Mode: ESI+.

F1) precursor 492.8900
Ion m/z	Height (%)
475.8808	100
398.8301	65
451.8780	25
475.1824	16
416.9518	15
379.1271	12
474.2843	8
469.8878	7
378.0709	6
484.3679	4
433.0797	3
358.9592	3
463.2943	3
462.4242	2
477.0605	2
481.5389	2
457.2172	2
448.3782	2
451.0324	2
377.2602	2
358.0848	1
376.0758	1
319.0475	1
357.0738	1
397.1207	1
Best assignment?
Reads as inorganic or metal-containing ion. This scan alone may not settle the call. Eluted at 328 s.

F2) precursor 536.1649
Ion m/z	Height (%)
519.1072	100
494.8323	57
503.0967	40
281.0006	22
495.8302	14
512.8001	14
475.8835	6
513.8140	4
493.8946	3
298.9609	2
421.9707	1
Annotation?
Reads as siloxane background ion. This scan alone may not settle the call. Eluted at 341 s.

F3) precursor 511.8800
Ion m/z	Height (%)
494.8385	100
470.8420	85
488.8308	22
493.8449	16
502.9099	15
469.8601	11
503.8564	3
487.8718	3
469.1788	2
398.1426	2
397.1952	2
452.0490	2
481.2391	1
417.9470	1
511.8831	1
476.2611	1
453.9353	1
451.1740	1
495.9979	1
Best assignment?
Reads as inorganic or metal-containing ion. This scan alone may not settle the call. Eluted at 323 s.

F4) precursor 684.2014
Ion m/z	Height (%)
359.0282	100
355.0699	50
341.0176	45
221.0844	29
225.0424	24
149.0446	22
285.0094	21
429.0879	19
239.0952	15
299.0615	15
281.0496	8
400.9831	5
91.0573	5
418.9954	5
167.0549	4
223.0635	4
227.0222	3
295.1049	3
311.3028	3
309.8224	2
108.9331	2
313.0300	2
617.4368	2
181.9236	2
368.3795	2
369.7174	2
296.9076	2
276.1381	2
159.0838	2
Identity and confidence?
Reads as siloxane background ion. Eluted at 279 s.

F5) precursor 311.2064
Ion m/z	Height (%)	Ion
133.0857	100	C6H13O3+
147.1013	26	C7H15O3+
103.0753	21	C5H11O2+
177.1119	9	C8H17O4+
151.0963	6	C6H15O4+
191.1275	6	C9H19O4+
195.1225	5	C8H19O5+
143.1063	4	C8H15O2+
253.1644	4	C11H25O6+ (loss of C3H6O)
99.0806	4
101.0598	4
311.2076	4	precursor
131.0708	3
209.1390	3
237.1120	2
263.1599	2
165.0904	2
129.0914	2
95.0857	2
97.1010	2
121.1014	2
275.1584	1
107.0697	1
173.1316	1
287.2453	1
235.1316	1
126.1026	1
256.2264	1
161.1168	1
151.0722	1
209.1175	1
150.0569	1
235.1501	1
What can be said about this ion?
Likely formula C14H30O7 ([M+H]+, ion C14H31O7+). Class: Organooxygen compounds. Eluted at 261 s.
Candidates for C14H30O7 [M+H]+, with the chance of each: COCCOCCOCCOCCOCCOCCOC 24%; OCCCOCCOCCOCCOCCOCCCO 6%; CC(O)COC(C)COCCOCCOCCOCCO (in silico) 3%; CC(O)COCCOCCOCCOCCOCC(C)O (in silico) 3%; not listed 64%

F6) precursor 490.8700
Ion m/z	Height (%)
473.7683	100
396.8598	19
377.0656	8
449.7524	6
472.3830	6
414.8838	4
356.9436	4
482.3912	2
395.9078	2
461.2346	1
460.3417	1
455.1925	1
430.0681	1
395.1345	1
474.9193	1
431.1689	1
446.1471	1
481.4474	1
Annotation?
Reads as inorganic or metal-containing ion. This scan alone may not settle the call. Eluted at 332 s.

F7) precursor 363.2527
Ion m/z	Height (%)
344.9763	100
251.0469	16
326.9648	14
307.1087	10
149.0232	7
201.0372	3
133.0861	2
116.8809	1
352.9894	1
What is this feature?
Tentative composition C22H35O4+. Much of the strong signal is not assigned to this ion. Eluted at 286 s.

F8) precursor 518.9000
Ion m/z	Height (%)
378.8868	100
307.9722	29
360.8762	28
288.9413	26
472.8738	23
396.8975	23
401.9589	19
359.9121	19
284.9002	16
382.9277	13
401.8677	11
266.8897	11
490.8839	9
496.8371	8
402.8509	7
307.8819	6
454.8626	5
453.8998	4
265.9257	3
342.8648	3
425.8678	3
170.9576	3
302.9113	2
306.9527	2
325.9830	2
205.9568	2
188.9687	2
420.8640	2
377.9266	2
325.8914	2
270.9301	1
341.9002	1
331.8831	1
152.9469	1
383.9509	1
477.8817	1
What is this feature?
Reads as inorganic or metal-containing ion. Eluted at 325 s.

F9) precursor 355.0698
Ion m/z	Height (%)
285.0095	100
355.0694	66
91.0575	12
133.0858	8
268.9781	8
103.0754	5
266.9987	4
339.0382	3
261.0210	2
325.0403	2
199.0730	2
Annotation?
Reads as siloxane background ion. Eluted at 260 s.

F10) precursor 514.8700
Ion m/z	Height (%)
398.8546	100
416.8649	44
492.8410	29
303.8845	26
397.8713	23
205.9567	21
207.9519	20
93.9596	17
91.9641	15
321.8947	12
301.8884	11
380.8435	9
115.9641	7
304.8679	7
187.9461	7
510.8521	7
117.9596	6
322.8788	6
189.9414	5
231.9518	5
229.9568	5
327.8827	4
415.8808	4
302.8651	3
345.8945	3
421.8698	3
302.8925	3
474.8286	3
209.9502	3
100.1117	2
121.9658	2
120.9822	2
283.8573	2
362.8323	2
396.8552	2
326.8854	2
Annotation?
Reads as inorganic or metal-containing ion. Eluted at 333 s.

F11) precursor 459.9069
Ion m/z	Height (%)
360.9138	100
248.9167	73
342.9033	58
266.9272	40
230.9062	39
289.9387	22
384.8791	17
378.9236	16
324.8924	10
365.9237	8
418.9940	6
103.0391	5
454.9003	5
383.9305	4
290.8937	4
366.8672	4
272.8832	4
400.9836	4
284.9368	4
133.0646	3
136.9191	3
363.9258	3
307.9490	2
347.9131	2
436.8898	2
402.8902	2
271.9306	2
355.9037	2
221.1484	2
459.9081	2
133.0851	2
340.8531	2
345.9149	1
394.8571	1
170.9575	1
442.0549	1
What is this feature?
Reads as inorganic or metal-containing ion. Eluted at 338 s.

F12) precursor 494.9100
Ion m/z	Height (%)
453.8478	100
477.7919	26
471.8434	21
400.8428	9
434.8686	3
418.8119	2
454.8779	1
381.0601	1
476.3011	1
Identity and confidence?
Reads as inorganic or metal-containing ion. This scan alone may not settle the call. Eluted at 319 s.

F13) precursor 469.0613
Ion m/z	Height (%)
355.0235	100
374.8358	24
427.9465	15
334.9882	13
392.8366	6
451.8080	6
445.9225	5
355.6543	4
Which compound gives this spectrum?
Formula candidates: C20H13N4O10+ 0.09. Eluted at 310 s.

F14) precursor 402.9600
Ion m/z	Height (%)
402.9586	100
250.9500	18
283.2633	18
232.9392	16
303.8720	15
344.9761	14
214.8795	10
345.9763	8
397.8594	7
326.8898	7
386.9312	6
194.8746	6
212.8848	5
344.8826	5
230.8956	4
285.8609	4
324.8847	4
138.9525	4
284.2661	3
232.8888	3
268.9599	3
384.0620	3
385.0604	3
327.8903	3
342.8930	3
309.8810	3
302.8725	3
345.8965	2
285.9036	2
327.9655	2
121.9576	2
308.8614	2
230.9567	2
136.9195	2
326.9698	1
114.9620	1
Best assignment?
Reads as inorganic or metal-containing ion. Eluted at 312 s.

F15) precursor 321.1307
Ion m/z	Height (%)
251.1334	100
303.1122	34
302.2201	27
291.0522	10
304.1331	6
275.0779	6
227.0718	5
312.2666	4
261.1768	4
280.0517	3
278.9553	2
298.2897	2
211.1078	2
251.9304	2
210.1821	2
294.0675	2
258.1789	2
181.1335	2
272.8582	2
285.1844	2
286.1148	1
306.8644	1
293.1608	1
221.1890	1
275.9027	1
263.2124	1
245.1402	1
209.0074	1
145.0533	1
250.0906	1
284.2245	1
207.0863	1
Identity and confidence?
Tentative composition C15H22NaO6+. This scan alone may not settle the call. Much of the strong signal is not assigned to this ion. Eluted at 309 s.

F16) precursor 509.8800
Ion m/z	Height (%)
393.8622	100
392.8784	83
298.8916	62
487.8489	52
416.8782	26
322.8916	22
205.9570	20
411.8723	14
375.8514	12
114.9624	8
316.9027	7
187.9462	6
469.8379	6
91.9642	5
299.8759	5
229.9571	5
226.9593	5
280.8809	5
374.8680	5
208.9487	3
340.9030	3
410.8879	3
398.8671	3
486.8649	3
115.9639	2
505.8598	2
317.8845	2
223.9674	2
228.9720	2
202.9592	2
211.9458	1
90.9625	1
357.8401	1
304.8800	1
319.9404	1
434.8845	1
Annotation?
Reads as inorganic or metal-containing ion. Eluted at 316 s.

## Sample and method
Organism: Homo sapiens
Instrument: LTQ Orbitrap Velos
Preparation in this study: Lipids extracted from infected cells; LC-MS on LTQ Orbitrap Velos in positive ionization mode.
This injection: method: lipidomics, positive ionization, LTQ Orbitrap Velos; strain: 2B4; treatment: icSARS-CoV infection; dose: MOI 5; time: 48 h post-infection; material: cells
Project: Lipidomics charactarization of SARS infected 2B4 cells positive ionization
